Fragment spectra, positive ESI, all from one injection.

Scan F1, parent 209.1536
209.1536	100.0 [C13H21O2+ (precursor)]
135.1171	31.0 [C10H15+ loss of C3H6O2]
93.0700	15.5 [C7H9+]
177.1278	12.5 [C12H17O+ loss of CH4O]
121.1013	11.9 [C9H13+ loss of C4H8O2]
149.1328	6.3 [C11H17+ loss of C2H4O2]
95.0856	5.7 [C7H11+]
166.0778	4.7
83.0857	4.2 [C6H11+]
135.0804	4.2 [C9H11O+ loss of C4H10O]
191.1433	4.2 [C13H19O+ loss of H2O]
173.0290	4.0
107.0859	3.9 [C8H11+]
173.1327	3.9 [C13H17+ loss of 2 H2O]
Annotation?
Probably FA 12:3 methyl ester, C13H20O2, as [M+H]+. Estimated probability 0.71. Observed at 12.6 min.

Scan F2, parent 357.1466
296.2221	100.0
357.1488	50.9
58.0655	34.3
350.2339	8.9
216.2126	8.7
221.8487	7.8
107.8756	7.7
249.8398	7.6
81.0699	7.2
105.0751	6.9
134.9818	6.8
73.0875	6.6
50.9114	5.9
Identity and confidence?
Small ions: 81.0699 C6H9+, 58.0655 C3H8N+. Observed at 15.8 min.

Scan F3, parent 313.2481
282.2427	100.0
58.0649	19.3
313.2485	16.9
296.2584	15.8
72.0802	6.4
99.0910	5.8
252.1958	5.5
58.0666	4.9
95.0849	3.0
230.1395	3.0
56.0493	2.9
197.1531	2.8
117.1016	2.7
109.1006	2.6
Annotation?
Small ions: 72.0802 C4H10N+, 58.0649 C3H8N+. Formula candidates: C17H33N2O3+ (score 0.46, explains 63%). Observed at 15.9 min.

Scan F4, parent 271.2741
240.2322	100.0 [C15H30NO+ loss of CH5N]
271.2745	30.5 [C16H35N2O+ (precursor)]
254.2478	12.0 [C16H32NO+ loss of NH3]
187.2252	6.9
183.1745	3.2
186.2217	3.2
72.0808	2.7
230.1398	2.3
148.0871	2.2
57.0701	2.1
95.0852	1.9
71.0854	1.6
189.1137	1.6
102.1276	1.4
Best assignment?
C16H35N2O+; most likely C16H34N2O as [M+H]+. No structure assigned. Estimated probability 0.97. Observed at 16.0 min.
Possible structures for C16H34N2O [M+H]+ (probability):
  N-[3-(methylamino)propyl]dodecanamide, CCCCCCCCCCCC(=O)NCCCNC 30%
  N-(3-aminopropyl)-N-methyldodecanamide, CCCCCCCCCCCC(=O)N(C)CCCN 7%
  something else 63%

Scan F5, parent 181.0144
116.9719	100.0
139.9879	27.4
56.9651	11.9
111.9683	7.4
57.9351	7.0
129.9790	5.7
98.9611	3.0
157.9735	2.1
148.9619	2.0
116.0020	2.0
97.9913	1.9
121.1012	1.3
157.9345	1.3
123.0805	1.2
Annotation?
Reads as inorganic or metal-containing ion. Estimated probability 0.80. Observed at 16.0 min.

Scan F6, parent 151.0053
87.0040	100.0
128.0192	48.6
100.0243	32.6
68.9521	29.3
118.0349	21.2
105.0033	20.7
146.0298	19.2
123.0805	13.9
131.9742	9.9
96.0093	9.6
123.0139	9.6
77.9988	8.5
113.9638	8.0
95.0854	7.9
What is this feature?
Not annotated. Observed at 16.3 min.

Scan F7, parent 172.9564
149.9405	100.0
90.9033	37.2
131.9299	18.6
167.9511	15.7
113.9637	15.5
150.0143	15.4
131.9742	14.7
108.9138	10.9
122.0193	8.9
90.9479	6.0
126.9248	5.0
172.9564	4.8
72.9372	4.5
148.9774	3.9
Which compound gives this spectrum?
Reads as inorganic or metal-containing ion. Estimated probability 0.80. Observed at 16.5 min.

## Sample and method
Listed for the study as a whole: Synechococcus, environmental samples
MS platform: Q Exactive
Preparation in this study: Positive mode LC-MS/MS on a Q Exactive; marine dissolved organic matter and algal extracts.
Sample: method: positive mode MS/MS, Q Exactive
Data set: DOM Interlab-LCMS 2021 - lab22
Keywords: interlab study, DOM
Accession: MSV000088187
